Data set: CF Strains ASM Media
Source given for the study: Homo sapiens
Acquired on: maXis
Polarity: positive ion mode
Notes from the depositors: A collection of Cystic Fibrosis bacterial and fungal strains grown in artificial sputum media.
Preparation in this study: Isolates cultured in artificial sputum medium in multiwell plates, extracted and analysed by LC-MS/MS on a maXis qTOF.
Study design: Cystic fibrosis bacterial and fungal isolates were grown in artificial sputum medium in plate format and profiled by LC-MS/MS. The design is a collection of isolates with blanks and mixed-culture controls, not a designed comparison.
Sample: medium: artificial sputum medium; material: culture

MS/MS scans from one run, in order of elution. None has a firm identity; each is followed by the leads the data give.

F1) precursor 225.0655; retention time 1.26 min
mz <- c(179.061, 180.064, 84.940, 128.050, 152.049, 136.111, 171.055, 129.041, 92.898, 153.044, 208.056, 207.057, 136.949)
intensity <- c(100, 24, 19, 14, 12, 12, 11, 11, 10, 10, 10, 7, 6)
Tentatively phenazine-1-carboxylic acid, O=C(O)c1cccc2nc3ccccc3nc12 or a related isomer (C13H8N2O2, [M+H]+). Estimated probability 0.59.
Ranked candidates for C13H8N2O2 [M+H]+: phenazine-1-carboxylic acid, O=C(O)c1cccc2nc3ccccc3nc12, p=32%; something else, p=68%
Fragment ions: 128.050: C9H6N+ loss of C4H3NO2; 152.049: C11H6N+ loss of C2H3NO2; 171.055: C10H7N2O+ loss of C3H2O; 179.061: C12H7N2+ loss of CH2O2; 207.057: C13H7N2O+ loss of H2O

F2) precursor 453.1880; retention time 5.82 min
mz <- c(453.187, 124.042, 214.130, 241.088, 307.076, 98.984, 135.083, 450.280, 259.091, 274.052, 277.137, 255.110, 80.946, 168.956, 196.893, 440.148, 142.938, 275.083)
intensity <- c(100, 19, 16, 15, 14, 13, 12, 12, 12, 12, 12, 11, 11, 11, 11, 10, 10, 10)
Ion formula probably C24H30NaO7+. This scan alone may not settle the call. Some main peaks are unassigned, so the spectrum may be mixed.

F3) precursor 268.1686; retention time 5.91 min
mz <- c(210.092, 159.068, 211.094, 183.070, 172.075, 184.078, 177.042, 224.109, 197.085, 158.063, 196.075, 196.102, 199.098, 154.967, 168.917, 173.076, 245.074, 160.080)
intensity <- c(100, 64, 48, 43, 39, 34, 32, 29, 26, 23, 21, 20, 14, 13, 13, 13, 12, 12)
C18H22NO+; most likely C18H21NO as [M+H]+. No structure assigned. Some main peaks are unassigned, so the spectrum may be mixed.

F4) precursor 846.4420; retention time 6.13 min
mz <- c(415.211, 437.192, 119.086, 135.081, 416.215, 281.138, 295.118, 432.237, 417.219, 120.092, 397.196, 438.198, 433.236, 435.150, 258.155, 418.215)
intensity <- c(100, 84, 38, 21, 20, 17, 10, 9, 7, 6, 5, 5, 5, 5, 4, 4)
Ion formula probably C48H64NO12+. This ion alone may not settle the call. Estimated probability 0.57.
Fragment ions: 119.086: C9H11+; 135.081: C9H11O+; 281.138: C15H21O5+; 295.118: C15H19O6+; 397.196: C31H25+; 415.211: C24H31O6+; 418.215: C30H28NO+; 432.237: C24H34NO6+; 433.236: C28H33O4+; 435.150: C18H27O12+

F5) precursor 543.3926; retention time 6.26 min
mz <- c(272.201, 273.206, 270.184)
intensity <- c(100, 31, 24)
Ion formula probably C36H51N2O2+. This scan alone may not settle the call. Estimated probability 0.83.
Fragment ions: 270.184: C18H24NO+; 272.201: C18H26NO+

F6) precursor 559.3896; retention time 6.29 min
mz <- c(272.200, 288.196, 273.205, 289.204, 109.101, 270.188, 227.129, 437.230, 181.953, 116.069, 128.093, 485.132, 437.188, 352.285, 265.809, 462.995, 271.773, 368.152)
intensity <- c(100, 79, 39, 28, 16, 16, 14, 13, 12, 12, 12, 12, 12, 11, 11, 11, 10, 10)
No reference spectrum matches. Formula: undetermined. Fragments with one fitting formula: 109.101 C8H13+.

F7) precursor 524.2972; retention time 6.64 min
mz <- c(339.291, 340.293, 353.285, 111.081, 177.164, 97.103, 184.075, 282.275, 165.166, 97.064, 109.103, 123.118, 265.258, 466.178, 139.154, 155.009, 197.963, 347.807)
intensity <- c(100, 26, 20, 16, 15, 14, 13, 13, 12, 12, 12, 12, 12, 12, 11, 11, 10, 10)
A weak lead: LPS 18:1, C24H46NO9P, [M+H]+. Estimated probability 0.57.
Fragment ions: 97.064: C6H9O+; 111.081: C7H11O+; 123.118: C9H15+; 177.164: C13H21+; 339.291: C21H39O3+ loss of C3H8NO6P

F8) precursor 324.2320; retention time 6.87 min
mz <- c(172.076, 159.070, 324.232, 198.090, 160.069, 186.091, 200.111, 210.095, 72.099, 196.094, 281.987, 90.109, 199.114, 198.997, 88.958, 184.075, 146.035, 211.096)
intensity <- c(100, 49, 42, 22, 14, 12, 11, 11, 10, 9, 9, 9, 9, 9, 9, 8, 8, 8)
Ion formula probably C22H30NO+. Class: Quinolines and derivatives. Estimated probability 0.81.
Fragment ions: 172.076: C11H10NO+ loss of C11H20; 184.075: C12H10NO+ loss of C10H20; 186.091: C12H12NO+ loss of C10H18; 198.090: C13H12NO+ loss of C9H18; 324.232: C22H30NO+ (precursor)

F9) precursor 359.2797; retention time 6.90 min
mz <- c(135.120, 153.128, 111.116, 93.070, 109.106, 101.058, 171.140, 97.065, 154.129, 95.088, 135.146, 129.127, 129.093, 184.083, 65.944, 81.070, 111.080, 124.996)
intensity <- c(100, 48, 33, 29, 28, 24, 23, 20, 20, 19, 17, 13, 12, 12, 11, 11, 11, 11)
Ion formula probably C20H39O5+. Some main peaks are unassigned, so the spectrum may be mixed.

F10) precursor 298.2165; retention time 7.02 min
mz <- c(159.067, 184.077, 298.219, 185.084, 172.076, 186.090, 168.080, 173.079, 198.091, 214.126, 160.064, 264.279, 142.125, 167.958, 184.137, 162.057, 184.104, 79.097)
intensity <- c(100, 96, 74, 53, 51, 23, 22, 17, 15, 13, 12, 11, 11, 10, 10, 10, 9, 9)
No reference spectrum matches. Formula candidates: C20H28NO+, score 0.93. The first would be C20H27NO as [M+H]+. If C20H28NO+: peaks explained: 198.091 C13H12NO+, 184.077 C12H10NO+, 172.076 C11H10NO+, 168.080 C12H10N+.

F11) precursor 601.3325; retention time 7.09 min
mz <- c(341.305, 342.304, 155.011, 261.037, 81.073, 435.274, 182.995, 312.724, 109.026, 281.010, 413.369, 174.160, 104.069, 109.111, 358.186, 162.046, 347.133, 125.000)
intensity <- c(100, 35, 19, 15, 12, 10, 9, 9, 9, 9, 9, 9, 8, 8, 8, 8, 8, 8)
Probably LPI 18:0, C27H53O12P, as [M+H]+. Estimated probability 0.74.
Fragment ions: 125.000: C2H6O4P+; 155.011: C3H8O5P+; 261.037: C6H14O9P+; 341.305: C21H41O3+; 435.274: C25H39O6+ loss of C2H15O6P

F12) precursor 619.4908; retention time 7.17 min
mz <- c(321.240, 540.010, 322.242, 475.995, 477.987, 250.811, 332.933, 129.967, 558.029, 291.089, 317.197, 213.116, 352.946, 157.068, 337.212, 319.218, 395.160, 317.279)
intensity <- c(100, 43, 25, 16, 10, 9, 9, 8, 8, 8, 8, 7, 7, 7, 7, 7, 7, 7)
The ion is C36H68NaO6+. This scan alone may not settle the call. Estimated probability 0.91.
Fragment ions: 317.197: C16H29O6+; 321.240: C18H34NaO3+

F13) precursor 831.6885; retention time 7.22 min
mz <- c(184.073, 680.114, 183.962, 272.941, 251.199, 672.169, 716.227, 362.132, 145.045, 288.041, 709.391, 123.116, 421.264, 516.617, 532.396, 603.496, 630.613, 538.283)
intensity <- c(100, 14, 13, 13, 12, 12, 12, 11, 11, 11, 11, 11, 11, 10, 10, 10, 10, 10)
Ion formula probably C47H96N2O7P+. This scan alone may not settle the call.

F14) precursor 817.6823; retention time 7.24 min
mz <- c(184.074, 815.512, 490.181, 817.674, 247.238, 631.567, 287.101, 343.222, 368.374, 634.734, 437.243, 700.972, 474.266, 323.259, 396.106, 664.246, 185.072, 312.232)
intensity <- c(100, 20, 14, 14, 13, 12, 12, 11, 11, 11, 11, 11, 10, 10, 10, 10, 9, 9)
A weak lead: PC O-38:2, C46H90NO7P, [M+NH4]+. Estimated probability 0.57.
Fragment ions: 184.074: C5H15NO4P+; 247.238: C13H31N2O2+; 817.674: C46H94N2O7P+ (precursor)

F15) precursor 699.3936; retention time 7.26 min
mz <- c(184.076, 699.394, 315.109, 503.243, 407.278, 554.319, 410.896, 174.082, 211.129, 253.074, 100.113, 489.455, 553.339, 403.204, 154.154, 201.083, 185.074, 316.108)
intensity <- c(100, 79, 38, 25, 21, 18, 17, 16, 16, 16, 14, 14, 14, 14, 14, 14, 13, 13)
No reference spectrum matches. Formula: undetermined. Mass differences fit C6H10O4 to 553.339. Fragments with one fitting formula: 100.113 C6H14N+.

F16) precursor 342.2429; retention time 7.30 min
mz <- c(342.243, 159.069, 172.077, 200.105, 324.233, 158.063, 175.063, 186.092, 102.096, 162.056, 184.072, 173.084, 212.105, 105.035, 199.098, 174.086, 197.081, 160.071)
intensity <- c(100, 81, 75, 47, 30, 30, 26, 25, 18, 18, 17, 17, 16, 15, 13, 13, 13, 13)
The ion is C22H32NO2+.

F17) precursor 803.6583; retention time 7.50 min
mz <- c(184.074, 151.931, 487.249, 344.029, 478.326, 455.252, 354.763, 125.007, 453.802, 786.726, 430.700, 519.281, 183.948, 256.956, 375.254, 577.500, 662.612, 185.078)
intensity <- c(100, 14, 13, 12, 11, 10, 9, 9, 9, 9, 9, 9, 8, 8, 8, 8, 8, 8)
The ion is C45H92N2O7P+. This scan alone may not settle the call. Estimated probability 0.92.
Fragment ions: 184.074: C5H15NO4P+; 478.326: C24H49NO6P+

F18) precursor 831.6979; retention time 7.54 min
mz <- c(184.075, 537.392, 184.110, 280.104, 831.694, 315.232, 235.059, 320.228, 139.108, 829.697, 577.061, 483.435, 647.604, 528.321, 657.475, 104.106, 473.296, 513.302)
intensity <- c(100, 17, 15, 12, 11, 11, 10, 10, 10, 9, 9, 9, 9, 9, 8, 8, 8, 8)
A weak lead: SM 42:1;O3, C47H95N2O7P, [M+H]+. Estimated probability 0.57.
Fragment ions: 104.106: C5H14NO+; 184.110: C6H19NO3P+; 315.232: C21H31O2+; 537.392: C28H58O7P+; 647.604: C41H79N2O3+ loss of C6H17O4P; 831.694: C47H96N2O7P+ (precursor)

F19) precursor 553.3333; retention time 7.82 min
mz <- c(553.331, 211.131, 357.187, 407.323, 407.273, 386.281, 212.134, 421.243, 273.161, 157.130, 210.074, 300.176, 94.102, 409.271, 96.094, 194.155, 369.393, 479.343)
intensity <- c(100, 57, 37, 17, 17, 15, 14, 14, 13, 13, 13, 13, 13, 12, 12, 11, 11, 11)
The ion is C28H50NaO9+. This scan alone may not settle the call.

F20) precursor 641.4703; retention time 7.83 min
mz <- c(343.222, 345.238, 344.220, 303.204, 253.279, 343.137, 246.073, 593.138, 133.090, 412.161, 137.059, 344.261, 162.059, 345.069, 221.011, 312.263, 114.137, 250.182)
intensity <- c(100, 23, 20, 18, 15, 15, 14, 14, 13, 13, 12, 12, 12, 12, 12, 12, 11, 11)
Ion formula probably C38H66NaO6+. This scan alone may not settle the call.

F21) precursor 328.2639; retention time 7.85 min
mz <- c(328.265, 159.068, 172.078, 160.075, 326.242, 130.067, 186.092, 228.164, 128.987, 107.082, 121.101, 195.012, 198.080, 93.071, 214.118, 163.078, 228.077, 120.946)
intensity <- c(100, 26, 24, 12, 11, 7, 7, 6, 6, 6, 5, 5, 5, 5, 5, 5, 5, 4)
C22H34NO+; most likely C22H33NO as [M+H]+. No structure assigned.

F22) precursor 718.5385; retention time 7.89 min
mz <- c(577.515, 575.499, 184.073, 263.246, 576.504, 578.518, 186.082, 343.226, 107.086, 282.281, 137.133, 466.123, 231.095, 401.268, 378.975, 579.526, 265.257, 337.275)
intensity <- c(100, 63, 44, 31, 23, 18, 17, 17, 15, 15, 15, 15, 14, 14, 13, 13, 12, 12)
Ion formula probably C39H77NO8P+. Class: Glycerophospholipids. Estimated probability 0.87.
Fragment ions: 107.086: C8H11+; 137.133: C10H17+; 184.073: C5H15NO4P+; 282.281: C18H36NO+; 337.275: C21H37O3+; 401.268: C18H42O7P+

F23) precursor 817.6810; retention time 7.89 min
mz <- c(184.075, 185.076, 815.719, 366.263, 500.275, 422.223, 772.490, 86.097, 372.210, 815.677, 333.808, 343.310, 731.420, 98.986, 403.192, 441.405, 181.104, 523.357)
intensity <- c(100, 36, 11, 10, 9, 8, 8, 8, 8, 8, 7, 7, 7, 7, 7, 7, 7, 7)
Probably PC O-38:2, C46H90NO7P, as [M+NH4]+. Estimated probability 0.74.
Fragment ions: 86.097: C5H12N+; 184.075: C12H10NO+; 366.263: C21H36NO4+; 441.405: C26H53N2O3+

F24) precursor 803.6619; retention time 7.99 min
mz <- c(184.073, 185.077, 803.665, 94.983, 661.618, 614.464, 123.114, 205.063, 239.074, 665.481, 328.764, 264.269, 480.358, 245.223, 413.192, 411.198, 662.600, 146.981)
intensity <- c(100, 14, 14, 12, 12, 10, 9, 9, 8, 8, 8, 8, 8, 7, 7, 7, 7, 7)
The ion is C45H92N2O7P+. This scan alone may not settle the call. Estimated probability 0.93.
Fragment ions: 184.073: C5H15NO4P+; 205.063: C8H14O4P+; 245.223: C13H29N2O2+; 264.269: C18H34N+; 803.665: C45H92N2O7P+ (precursor)

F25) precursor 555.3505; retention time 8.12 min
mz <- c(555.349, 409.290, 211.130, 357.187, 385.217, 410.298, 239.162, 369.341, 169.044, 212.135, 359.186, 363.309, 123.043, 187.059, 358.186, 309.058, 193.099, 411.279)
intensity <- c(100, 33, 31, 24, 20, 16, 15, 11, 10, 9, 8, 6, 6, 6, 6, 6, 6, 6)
Ion formula probably C28H52NaO9+. Estimated probability 0.59.
Fragment ions: 123.043: C7H7O2+; 211.130: C10H20NaO3+; 357.187: C16H30NaO7+ loss of C12H22O2; 363.309: C20H43O5+ loss of C8H9NaO4; 385.217: C18H34NaO7+ loss of C10H18O2; 409.290: C22H42NaO5+ loss of C6H10O4; 555.349: C28H52NaO9+ (precursor)
